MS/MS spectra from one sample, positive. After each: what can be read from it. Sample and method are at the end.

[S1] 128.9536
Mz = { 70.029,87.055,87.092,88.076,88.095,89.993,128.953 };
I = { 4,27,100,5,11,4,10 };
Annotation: No formula scored well. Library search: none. Eluted at 8.1 min.

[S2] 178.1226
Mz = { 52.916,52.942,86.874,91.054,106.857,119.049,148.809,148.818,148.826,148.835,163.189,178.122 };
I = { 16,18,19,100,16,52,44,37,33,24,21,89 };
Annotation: Composition C11H16NO+; not identified further. Eluted at 12.6 min.

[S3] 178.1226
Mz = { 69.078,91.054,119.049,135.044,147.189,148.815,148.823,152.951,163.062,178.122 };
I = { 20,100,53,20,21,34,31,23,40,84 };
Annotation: Composition C11H16NO+; not identified further. Eluted at 11.6 min.

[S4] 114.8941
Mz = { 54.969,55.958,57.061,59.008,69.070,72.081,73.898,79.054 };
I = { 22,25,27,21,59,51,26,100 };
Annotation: No formula scored well. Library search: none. Eluted at 4.9 min.

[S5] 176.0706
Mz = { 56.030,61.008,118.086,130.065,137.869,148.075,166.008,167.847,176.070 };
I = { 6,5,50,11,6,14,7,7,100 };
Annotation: Best ion formula, uncertain: C10H10NO2+. Eluted at 8.6 min.

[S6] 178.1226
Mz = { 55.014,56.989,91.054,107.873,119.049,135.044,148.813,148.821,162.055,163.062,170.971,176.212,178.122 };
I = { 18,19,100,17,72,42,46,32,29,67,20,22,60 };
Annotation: Composition C11H16NO+; not identified further. Eluted at 8.3 min.

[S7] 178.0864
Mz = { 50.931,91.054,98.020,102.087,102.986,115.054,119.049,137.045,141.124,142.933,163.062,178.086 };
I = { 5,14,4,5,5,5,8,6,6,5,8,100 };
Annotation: Ion C10H12NO2+, likely [M+H]+ of C10H11NO2; structure open. Eluted at 4.8 min.

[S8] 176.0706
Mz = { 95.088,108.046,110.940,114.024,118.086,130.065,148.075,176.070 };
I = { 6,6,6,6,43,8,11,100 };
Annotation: Best ion formula, uncertain: C10H10NO2+. Possibly formed in the source. Eluted at 7.1 min.

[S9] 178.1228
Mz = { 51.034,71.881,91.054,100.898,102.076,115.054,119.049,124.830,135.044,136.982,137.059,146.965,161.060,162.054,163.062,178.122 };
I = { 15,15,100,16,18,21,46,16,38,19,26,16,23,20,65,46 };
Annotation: Composition C11H16NO+; not identified further. Eluted at 7.7 min.

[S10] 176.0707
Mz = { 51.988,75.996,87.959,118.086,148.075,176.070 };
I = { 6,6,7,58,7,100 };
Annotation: Best ion formula, uncertain: C10H10NO2+. Eluted at 5.6 min.

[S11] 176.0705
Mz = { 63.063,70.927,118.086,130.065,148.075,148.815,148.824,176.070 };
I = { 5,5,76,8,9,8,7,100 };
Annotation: Best ion formula, uncertain: C10H10NO2+. Eluted at 6.1 min.

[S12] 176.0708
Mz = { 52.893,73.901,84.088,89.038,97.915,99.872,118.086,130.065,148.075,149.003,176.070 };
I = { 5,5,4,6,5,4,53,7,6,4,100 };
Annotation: Best ion formula, uncertain: C10H10NO2+. Eluted at 7.9 min.

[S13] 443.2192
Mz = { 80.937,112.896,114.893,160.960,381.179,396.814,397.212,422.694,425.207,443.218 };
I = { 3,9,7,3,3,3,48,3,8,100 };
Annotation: Tentative formulas, best first: C24H31N2O6+, score 0.30. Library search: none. Eluted at 3.6 min.

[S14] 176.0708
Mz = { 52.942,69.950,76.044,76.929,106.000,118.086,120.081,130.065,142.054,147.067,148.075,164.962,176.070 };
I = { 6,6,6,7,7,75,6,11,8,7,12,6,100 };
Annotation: Best ion formula, uncertain: C10H10NO2+. Eluted at 10.1 min.

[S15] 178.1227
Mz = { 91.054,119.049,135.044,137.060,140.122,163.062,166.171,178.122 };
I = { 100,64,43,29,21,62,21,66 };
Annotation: Composition C11H16NO+; not identified further. Eluted at 10.7 min.

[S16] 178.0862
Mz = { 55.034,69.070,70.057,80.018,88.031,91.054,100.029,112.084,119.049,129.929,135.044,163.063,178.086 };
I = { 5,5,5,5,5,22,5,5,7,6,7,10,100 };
assignment = ["","C5H9+","","","C7H4+•","C7H7+","","","C8H7O+","","C8H7O2+","C9H9NO2+•","C10H12NO2+ (precursor)"]
Annotation: Ion C10H12NO2+, likely [M+H]+ of C10H11NO2; structure open. Eluted at 3.8 min.

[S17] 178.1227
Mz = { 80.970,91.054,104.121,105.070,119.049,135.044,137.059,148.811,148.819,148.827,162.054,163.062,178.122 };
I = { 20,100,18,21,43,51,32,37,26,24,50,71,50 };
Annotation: Composition C11H16NO+; not identified further. Eluted at 7.4 min.

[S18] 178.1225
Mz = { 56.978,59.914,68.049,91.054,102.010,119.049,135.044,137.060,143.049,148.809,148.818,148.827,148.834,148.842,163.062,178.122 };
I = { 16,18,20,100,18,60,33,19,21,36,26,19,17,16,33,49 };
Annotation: Ion C11H16NO+, likely [M+H]+ of C11H15NO; structure open. Eluted at 9.7 min.

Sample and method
Instrument: Thermo Fusion
Run type: standard
Method: positive ion mode
Material: metabolite standards
Data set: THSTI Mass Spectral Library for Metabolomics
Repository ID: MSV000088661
